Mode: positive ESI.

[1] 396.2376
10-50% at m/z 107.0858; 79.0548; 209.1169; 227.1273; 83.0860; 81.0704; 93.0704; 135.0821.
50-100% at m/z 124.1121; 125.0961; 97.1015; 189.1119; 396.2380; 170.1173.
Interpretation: Tentative composition C21H34NO6+. Estimated probability 0.65. Eluted at 4.3 min.
Fragment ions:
- 79.0548 C6H7+
- 81.0704 C6H9+
- 83.0860 C6H11+
- 93.0704 C7H9+
- 97.1015 C7H13+
- 107.0858 C8H11+
- 124.1121 C8H14N+
- 170.1173 C9H16NO2+
- 189.1119 C9H17O4+
- 209.1169 C12H17O3+
- 227.1273 C12H19O4+
- 396.2380 precursor

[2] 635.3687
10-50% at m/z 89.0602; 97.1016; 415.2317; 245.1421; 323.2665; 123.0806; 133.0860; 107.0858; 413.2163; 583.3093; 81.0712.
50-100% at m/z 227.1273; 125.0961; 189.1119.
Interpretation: By mass alone: 133.0860 C6H13O3+, 107.0858 C8H11+, 97.1016 C7H13+, 89.0602 C4H9O2+. Possible markers: 133.0860 (polyethylene glycol unit), 89.0602 (polyethylene glycol unit). Formula: undetermined. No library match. Eluted at 4.3 min.

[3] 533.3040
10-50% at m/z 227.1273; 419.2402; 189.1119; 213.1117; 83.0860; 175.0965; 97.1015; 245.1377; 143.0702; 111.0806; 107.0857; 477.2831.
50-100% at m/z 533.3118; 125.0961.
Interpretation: By mass alone: 111.0806 C7H11O+, 107.0857 C8H11+, 97.1015 C7H13+, 83.0860 C6H11+. Formula: undetermined. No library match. Eluted at 4.3 min.

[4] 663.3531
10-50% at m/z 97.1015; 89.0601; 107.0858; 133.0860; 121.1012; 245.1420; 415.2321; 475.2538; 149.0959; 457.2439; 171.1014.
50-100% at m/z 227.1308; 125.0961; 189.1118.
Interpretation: By mass alone: 133.0860 C6H13O3+, 121.1012 C9H13+, 107.0858 C8H11+, 97.1015 C7H13+, 89.0601 C4H9O2+. Possible markers: 133.0860 (polyethylene glycol unit), 89.0601 (polyethylene glycol unit). Formula: undetermined. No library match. Eluted at 4.5 min.

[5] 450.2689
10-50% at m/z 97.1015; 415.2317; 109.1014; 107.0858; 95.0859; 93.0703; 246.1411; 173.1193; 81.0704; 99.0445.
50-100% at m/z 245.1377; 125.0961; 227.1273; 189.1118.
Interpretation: Tentative composition C21H40NO9+. Eluted at 4.5 min.
Fragment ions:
- 81.0704 C6H9+
- 93.0703 C7H9+
- 95.0859 C7H11+
- 97.1015 C7H13+
- 99.0445 C5H7O2+
- 107.0858 C8H11+
- 109.1014 C8H13+
- 173.1193 C12H15N+•
- 189.1118 C9H17O4+
- 227.1273 C12H19O4+
- 245.1377 C12H21O5+
- 415.2317 C21H35O8+ (H2O + NH3 lost)

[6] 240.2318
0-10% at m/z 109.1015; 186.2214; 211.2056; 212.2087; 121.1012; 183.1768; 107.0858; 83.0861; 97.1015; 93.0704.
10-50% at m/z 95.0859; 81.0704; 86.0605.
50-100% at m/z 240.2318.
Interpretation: Tentative composition C15H30NO+. Estimated probability 0.86. Eluted at 4.6 min.
Fragment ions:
- 81.0704 C6H9+
- 83.0861 C6H11+
- 86.0605 C4H8NO+
- 93.0704 C7H9+
- 95.0859 C7H11+
- 97.1015 C7H13+
- 107.0858 C8H11+
- 109.1015 C8H13+
- 121.1012 C9H13+
- 186.2214 C12H28N+ (C3H2O lost)
- 211.2056 C14H27O+ (CH3N lost)
- 240.2318 precursor

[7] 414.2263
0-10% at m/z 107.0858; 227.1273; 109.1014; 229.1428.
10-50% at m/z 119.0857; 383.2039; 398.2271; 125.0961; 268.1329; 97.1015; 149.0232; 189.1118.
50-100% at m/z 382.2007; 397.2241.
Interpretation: Precursor loses CH4O to 382.2007. Ranked ion formulas (unconfirmed): C24H32NO5+ (score 0.57, explains 81%). Under C24H32NO5+: fragment formulas: 382.2007 C23H28NO4+, 268.1329 C17H18NO2+, 229.1428 C12H21O4+, 227.1273 C12H19O4+, 189.1118 C9H17O4+, 149.0232 C8H5O3+, 119.0857 C9H11+, 109.1014 C8H13+, 107.0858 C8H11+, 97.1015 C7H13+. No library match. Eluted at 4.7 min.

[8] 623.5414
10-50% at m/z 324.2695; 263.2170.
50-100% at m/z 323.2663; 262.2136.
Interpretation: Tentative composition C34H72N4NaO4+. Estimated probability 0.51. Eluted at 4.4 min.

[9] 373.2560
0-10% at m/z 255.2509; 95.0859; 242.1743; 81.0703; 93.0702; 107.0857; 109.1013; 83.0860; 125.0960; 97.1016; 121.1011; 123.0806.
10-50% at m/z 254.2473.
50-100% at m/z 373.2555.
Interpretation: By mass alone: 121.1011 C9H13+, 109.1013 C8H13+, 107.0857 C8H11+, 97.1016 C7H13+, 95.0859 C7H11+, 93.0702 C7H9+, 83.0860 C6H11+, 81.0703 C6H9+. Formula: undetermined. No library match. Eluted at 4.8 min.

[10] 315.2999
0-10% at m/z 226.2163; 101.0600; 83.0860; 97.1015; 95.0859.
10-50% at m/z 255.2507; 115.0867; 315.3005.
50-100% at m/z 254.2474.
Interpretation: Ion C18H39N2O2+, likely [M+H]+ of C18H38N2O2; structure open. Estimated probability 0.75. Eluted at 4.8 min.
Fragment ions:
- 83.0860 C6H11+
- 97.1015 C7H13+
- 101.0600 C5H9O2+
- 115.0867 C5H11N2O+
- 226.2163 C14H28NO+ (C4H11NO lost)
- 254.2474 C16H32NO+ (C2H7NO lost)
- 315.3005 precursor

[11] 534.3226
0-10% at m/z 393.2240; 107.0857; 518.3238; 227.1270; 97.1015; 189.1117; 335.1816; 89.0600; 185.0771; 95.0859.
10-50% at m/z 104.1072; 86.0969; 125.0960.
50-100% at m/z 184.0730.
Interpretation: By mass alone: 107.0857 C8H11+, 104.1072 C5H14NO+, 97.1015 C7H13+, 95.0859 C7H11+, 89.0600 C4H9O2+, 86.0969 C5H12N+. Possible markers: 104.1072 (choline). Formula: undetermined. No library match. Eluted at 4.5 min.

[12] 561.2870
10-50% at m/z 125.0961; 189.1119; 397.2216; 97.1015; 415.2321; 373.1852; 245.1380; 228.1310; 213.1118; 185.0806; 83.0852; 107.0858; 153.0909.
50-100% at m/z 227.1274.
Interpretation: Tentative composition C27H45O12+. This scan alone may not settle the call. Estimated probability 0.67. Eluted at 4.4 min.
Fragment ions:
- 83.0852 C6H11+
- 97.1015 C7H13+
- 107.0858 C8H11+
- 153.0909 C9H13O2+
- 185.0806 C9H13O4+
- 189.1119 C9H17O4+
- 213.1118 C11H17O4+
- 227.1274 C12H19O4+
- 245.1380 C12H21O5+
- 373.1852 C18H29O8+
- 397.2216 C21H33O7+
- 415.2321 C21H35O8+

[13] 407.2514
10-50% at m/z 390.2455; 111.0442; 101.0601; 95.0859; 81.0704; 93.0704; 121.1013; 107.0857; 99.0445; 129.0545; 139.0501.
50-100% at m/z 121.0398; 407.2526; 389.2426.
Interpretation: Precursor loses H2O to 389.2426. By mass alone: 139.0501 C6H7N2O2+, 121.1013 C9H13+, 111.0442 C6H7O2+, 107.0857 C8H11+, 101.0601 C5H9O2+, 99.0445 C5H7O2+, 95.0859 C7H11+, 93.0704 C7H9+, 81.0704 C6H9+. Formula: undetermined. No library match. Eluted at 4.6 min.

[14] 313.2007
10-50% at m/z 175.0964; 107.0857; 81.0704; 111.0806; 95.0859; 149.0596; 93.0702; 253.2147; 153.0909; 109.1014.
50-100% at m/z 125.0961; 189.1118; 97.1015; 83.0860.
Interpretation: Tentative composition C17H29O5+. Estimated probability 0.88. Eluted at 4.5 min.
Fragment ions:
- 81.0704 C6H9+
- 83.0860 C6H11+
- 93.0702 C7H9+
- 95.0859 C7H11+
- 97.1015 C7H13+
- 107.0857 C8H11+
- 109.1014 C8H13+
- 111.0806 C7H11O+
- 149.0596 C9H9O2+
- 153.0909 C9H13O2+
- 175.0964 C8H15O4+
- 189.1118 C9H17O4+

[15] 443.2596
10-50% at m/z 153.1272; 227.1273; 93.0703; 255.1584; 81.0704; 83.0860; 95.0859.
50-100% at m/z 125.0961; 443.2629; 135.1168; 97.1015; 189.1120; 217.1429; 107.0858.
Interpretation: By mass alone: 135.1168 C10H15+, 107.0858 C8H11+, 97.1015 C7H13+, 95.0859 C7H11+, 93.0703 C7H9+, 83.0860 C6H11+, 81.0704 C6H9+. Ranked ion formulas (unconfirmed): C18H39N2O10+ (score 0.11, explains 91%). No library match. Eluted at 4.4 min.

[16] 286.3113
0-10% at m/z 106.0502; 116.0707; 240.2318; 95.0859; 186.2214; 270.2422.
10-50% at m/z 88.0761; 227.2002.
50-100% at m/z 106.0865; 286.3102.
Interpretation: Tentative composition C18H40NO+. Much of the strong signal is not assigned to this ion. Eluted at 4.8 min.

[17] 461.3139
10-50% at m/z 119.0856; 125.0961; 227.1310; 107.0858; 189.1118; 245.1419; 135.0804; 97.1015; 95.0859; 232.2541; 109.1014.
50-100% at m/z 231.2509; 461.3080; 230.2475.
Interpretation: By mass alone: 135.0804 C9H11O+, 119.0856 C9H11+, 109.1014 C8H13+, 107.0858 C8H11+, 97.1015 C7H13+, 95.0859 C7H11+. Formula: undetermined. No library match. Eluted at 4.8 min.

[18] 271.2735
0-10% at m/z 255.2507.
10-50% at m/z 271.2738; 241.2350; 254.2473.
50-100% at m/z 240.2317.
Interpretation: Tentatively N-[3-(methylamino)propyl]dodecanamide, CCCCCCCCCCCC(=O)NCCCNC or a related isomer (C16H34N2O, [M+H]+). Estimated probability 0.66. Eluted at 4.3 min.
Fragment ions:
- 240.2317 C15H30NO+ (CH5N lost)
- 254.2473 C16H32NO+ (NH3 lost)
- 271.2738 precursor
Chance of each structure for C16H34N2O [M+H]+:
- 0.66 N-[3-(methylamino)propyl]dodecanamide, CCCCCCCCCCCC(=O)NCCCNC
- 0.34 something else

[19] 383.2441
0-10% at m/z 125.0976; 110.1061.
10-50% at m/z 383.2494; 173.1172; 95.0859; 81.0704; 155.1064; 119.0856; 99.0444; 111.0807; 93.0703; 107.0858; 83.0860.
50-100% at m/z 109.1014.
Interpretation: Tentative composition C21H35O6+. Estimated probability 0.73. Eluted at 4.7 min.
Fragment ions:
- 81.0704 C6H9+
- 83.0860 C6H11+
- 93.0703 C7H9+
- 95.0859 C7H11+
- 99.0444 C5H7O2+
- 107.0858 C8H11+
- 109.1014 C8H13+
- 111.0807 C7H11O+
- 119.0856 C9H11+
- 155.1064 C9H15O2+
- 173.1172 C9H17O3+

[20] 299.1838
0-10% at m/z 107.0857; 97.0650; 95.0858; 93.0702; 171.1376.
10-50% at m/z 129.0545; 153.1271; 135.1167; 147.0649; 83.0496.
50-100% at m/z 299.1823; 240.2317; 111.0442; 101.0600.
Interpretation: Precursor loses C6H10O4 to 153.1271. By mass alone: 135.1167 C10H15+, 111.0442 C6H7O2+, 107.0857 C8H11+, 101.0600 C5H9O2+, 97.0650 C6H9O+, 95.0858 C7H11+, 93.0702 C7H9+, 83.0496 C5H7O+. Formula: undetermined. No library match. Eluted at 4.3 min.

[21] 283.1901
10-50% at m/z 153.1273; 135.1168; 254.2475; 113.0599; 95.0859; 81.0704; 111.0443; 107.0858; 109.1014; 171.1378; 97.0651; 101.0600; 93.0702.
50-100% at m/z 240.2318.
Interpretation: Ion formula C16H27O4+; adduct and structure open. Estimated probability 0.98. Eluted at 4.6 min.
Fragment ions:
- 81.0704 C6H9+
- 93.0702 C7H9+
- 95.0859 C7H11+
- 97.0651 C6H9O+
- 101.0600 C5H9O2+
- 107.0858 C8H11+
- 109.1014 C8H13+
- 111.0443 C6H7O2+
- 113.0599 C6H9O2+
- 135.1168 C10H15+
- 153.1273 C10H17O+
- 171.1378 C10H19O2+

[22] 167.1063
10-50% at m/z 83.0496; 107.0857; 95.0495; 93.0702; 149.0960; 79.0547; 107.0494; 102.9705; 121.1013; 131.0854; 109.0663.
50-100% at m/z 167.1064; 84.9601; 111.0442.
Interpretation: Ion C10H15O2+, likely [M+H]+ of C10H14O2; structure open. Estimated probability 0.86. Eluted at 4.7 min.
Fragment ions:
- 79.0547 C6H7+ (C4H8O2 lost)
- 83.0496 C5H7O+ (C5H8O lost)
- 93.0702 C7H9+ (C3H6O2 lost)
- 95.0495 C6H7O+ (C4H8O lost)
- 107.0494 C7H7O+ (C3H8O lost)
- 107.0857 C8H11+ (C2H4O2 lost)
- 111.0442 C6H7O2+ (C4H8 lost)
- 121.1013 C9H13+ (CH2O2 lost)
- 131.0854 C10H11+ (2 H2O lost)
- 149.0960 C10H13O+ (H2O lost)
- 167.1064 precursor

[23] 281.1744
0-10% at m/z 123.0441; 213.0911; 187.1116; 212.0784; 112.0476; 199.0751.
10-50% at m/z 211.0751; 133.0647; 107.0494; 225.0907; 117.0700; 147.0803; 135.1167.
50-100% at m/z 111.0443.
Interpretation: Ion C16H25O4+, likely [M+H]+ of C16H24O4; structure open. Estimated probability 0.75. Eluted at 4.3 min.
Fragment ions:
- 107.0494 C7H7O+
- 111.0443 C6H7O2+
- 117.0700 C9H9+
- 123.0441 C7H7O2+
- 133.0647 C9H9O+
- 135.1167 C10H15+
- 147.0803 C10H11O+
- 187.1116 C13H15O+ (C3H10O3 lost)
Chance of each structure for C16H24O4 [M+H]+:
- 0.14 CC1CCCC=CC2CC(O)CC2C(O)C=CC(=O)O1
- 0.04 10-(4-hydroxyphenoxy)decanoic acid, O=C(O)CCCCCCCCCOc1ccc(O)cc1
- 0.82 something else

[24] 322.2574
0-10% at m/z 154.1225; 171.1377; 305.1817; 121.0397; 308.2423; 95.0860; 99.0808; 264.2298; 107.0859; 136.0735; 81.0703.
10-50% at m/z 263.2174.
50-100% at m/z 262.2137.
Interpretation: Tentative composition C16H36NO5+. This scan alone may not settle the call. Estimated probability 0.70. Eluted at 4.3 min.
Fragment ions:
- 154.1225 C9H16NO+
- 171.1377 C10H19O2+
- 308.2423 C15H34NO5+ (CH2 lost)

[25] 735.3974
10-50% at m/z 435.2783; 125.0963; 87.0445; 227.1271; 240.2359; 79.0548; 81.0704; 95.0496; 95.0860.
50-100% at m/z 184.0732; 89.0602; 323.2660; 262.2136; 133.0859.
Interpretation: By mass alone: 133.0859 C6H13O3+, 95.0860 C7H11+, 95.0496 C6H7O+, 89.0602 C4H9O2+, 87.0445 C4H7O2+, 81.0704 C6H9+, 79.0548 C6H7+. Possible markers: 133.0859 (polyethylene glycol unit), 89.0602 (polyethylene glycol unit). Formula: undetermined. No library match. Eluted at 4.3 min.

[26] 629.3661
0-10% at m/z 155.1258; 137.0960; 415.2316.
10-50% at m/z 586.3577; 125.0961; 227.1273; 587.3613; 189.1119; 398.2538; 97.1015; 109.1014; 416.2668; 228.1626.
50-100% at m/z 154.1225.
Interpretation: Ion C31H53N2O11+, likely [M+H]+ of C31H52N2O11; structure open. Estimated probability 0.80. Eluted at 4.4 min.
Fragment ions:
- 97.1015 C7H13+
- 109.1014 C8H13+
- 137.0960 C9H13O+
- 154.1225 C9H16NO+
- 189.1119 C9H17O4+
- 227.1273 C12H19O4+
- 228.1626 C15H20N2+•
- 398.2538 C21H36NO6+
- 415.2316 C21H35O8+
- 416.2668 C24H36N2O4+•
- 586.3577 C30H52NO10+ (HNCO lost)

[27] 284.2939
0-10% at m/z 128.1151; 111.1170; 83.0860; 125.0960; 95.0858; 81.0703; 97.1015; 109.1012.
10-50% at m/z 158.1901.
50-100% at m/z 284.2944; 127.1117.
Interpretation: Ion C18H38NO+, likely [M+H]+ of C18H37NO; structure open. Estimated probability 0.82. Eluted at 4.3 min.
Fragment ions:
- 127.1117 C8H15O+
- 158.1901 C10H24N+
- 284.2944 precursor

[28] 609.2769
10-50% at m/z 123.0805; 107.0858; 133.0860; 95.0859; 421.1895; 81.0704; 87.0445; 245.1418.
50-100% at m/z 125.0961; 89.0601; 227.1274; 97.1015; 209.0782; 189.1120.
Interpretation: By mass alone: 133.0860 C6H13O3+, 107.0858 C8H11+, 97.1015 C7H13+, 95.0859 C7H11+, 89.0601 C4H9O2+, 87.0445 C4H7O2+, 81.0704 C6H9+. Possible markers: 133.0860 (polyethylene glycol unit), 89.0601 (polyethylene glycol unit). Formula: undetermined. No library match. Eluted at 4.7 min.

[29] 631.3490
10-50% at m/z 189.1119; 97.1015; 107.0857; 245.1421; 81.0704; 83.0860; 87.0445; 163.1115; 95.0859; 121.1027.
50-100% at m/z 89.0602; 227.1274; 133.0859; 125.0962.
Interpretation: By mass alone: 133.0859 C6H13O3+, 107.0857 C8H11+, 97.1015 C7H13+, 95.0859 C7H11+, 89.0602 C4H9O2+, 87.0445 C4H7O2+, 83.0860 C6H11+, 81.0704 C6H9+. Possible markers: 133.0859 (polyethylene glycol unit), 89.0602 (polyethylene glycol unit). Ranked ion formulas (unconfirmed): C35H51O10+ (score 0.14, explains 85%). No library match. Eluted at 4.8 min.

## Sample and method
Listed for the study as a whole: Homo sapiens, environmental samples
MS platform: Orbitrap (Q-Exactive)
Study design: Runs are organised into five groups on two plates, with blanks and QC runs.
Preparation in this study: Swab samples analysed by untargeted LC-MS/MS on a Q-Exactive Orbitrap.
Material: swab
